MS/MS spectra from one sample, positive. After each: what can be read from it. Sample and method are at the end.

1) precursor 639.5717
{"ms2": [[91.0539, 9, "C7H7+"], [93.0697, 20, "C7H9+"], [95.0853, 33, "C7H11+"], [97.0646, 17, "C6H9O+"], [97.1010, 14, "C7H13+"], [105.0696, 7, "C8H9+"], [107.0856, 16, "C8H11+"], [109.1012, 20, "C8H13+"], [111.0804, 3], [111.1168, 4, "C8H15+"], [119.0854, 9, "C9H11+"], [121.1012, 25, "C9H13+"], [123.1170, 8, "C9H15+"], [131.0858, 4, "C10H11+"], [133.1016, 6, "C10H13+"], [135.1170, 18, "C10H15+"], [137.1324, 4, "C10H17+"], [145.1015, 6, "C11H13+"], [147.1172, 4, "C11H15+"], [149.1326, 8, "C11H17+"], [157.1021, 3], [159.1167, 4], [161.1332, 4], [163.1486, 4], [173.1335, 3], [201.1652, 3], [203.1785, 4], [215.1804, 5, "C16H23+"], [283.2635, 43, "C18H35O2+"], [284.2668, 29], [307.2997, 100, "C21H39O+"], [311.2946, 44, "C20H39O2+"], [312.2979, 34], [313.2521, 11, "C22H33O+"], [621.5585, 13, "C43H73O2+ (loss of H2O)"], [639.5657, 40, "C43H75O3+ (precursor)"]]}
Call: Best ion formula, uncertain: C43H75O3+. Observed at 60.3 min.

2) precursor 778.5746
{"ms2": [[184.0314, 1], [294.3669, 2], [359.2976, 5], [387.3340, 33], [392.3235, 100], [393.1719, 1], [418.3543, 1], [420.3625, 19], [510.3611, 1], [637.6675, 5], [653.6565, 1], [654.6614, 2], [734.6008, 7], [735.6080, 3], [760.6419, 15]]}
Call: Best ion formula, uncertain: C45H81NO7P+. This scan alone may not settle the call. Observed at 59.7 min.

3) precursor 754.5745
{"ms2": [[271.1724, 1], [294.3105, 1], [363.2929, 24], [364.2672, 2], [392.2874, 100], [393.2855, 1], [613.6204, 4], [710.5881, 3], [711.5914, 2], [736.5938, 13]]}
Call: Best ion formula, uncertain: C43H81NO7P+. Observed at 60.5 min.

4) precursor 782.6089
{"ms2": [[91.0541, 5, "C7H7+"], [93.0698, 7, "C7H9+"], [95.0855, 12, "C7H11+"], [97.1011, 3], [105.0699, 5, "C8H9+"], [107.0856, 6, "C8H11+"], [109.1013, 6, "C8H13+"], [119.0858, 5, "C9H11+"], [120.9664, 3], [121.1013, 9, "C9H13+"], [122.1048, 3], [133.1015, 5, "C10H13+"], [135.1171, 6, "C10H15+"], [146.9821, 71], [147.1167, 3], [164.0086, 5], [184.0739, 56, "C5H15NO4P+"], [264.2693, 7, "C18H34N+"], [292.3003, 3], [294.3161, 10, "C20H40N+"], [295.3194, 13], [296.3229, 4], [389.3062, 51, "C25H41O3+"], [390.3095, 100], [391.3126, 67], [392.2927, 12, "C20H43NO4P+"], [393.2969, 19], [394.2992, 9], [577.5051, 17], [577.5783, 12], [599.4955, 29], [599.5800, 3], [619.5674, 5, "C40H75O4+ (loss of C5H10NO3P)"], [641.5353, 4], [723.5334, 31, "C42H76O7P+ (loss of C3H9N)"], [782.6001, 3, "C45H85NO7P+ (precursor)"]]}
Call: Best ion formula, uncertain: C45H85NO7P+. This scan alone may not settle the call. Observed at 60.2 min.

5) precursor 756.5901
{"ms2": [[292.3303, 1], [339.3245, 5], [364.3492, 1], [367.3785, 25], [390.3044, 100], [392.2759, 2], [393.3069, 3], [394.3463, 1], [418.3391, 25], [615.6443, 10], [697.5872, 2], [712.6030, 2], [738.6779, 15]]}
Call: Best ion formula, uncertain: C43H83NO7P+. This scan alone may not settle the call. Observed at 60.7 min.

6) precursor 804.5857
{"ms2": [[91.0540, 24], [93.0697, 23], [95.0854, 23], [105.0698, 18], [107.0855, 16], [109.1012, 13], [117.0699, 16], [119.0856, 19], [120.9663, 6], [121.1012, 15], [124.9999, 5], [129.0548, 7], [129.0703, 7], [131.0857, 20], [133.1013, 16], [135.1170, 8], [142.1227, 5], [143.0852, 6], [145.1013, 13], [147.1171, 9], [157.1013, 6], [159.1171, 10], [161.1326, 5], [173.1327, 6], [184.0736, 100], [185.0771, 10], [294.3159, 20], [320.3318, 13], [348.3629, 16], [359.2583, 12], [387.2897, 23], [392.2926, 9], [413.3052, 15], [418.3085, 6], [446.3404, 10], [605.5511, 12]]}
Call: Small ions: 173.1327 C13H17+, 159.1171 C12H15+, 157.1013 C12H13+, 147.1171 C11H15+, 145.1013 C11H13+, 143.0852 C11H11+, 135.1170 C10H15+, 133.1013 C10H13+, 131.0857 C10H11+, 129.0703 C10H9+, 129.0548 C6H9O3+, 121.1012 C9H13+, 119.0856 C9H11+, 117.0699 C9H9+, 109.1012 C8H13+, 107.0855 C8H11+, 105.0698 C8H9+, 95.0854 C7H11+, 93.0697 C7H9+, 91.0540 C7H7+. Observed at 59.6 min.

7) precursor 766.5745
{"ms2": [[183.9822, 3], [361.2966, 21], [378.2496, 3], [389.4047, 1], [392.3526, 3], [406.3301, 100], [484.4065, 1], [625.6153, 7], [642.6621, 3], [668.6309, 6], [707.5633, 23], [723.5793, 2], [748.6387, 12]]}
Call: Best ion formula, uncertain: C44H81NO7P+. Observed at 60.1 min.

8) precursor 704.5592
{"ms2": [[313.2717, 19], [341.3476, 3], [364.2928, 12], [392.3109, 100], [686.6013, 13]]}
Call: Ion formula C39H79NO7P+; adduct and structure open. This scan alone may not settle the call. Observed at 60.6 min.

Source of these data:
Organism or sample type: Homo sapiens
Mass spectrometer: LTQ Orbitrap Velos
Time: 0 hours
Material: Calu-3 2B4 cells
Treatment: MERS-CoV delta16 mutant infection
Method: lipidomics, positive mode
Dataset: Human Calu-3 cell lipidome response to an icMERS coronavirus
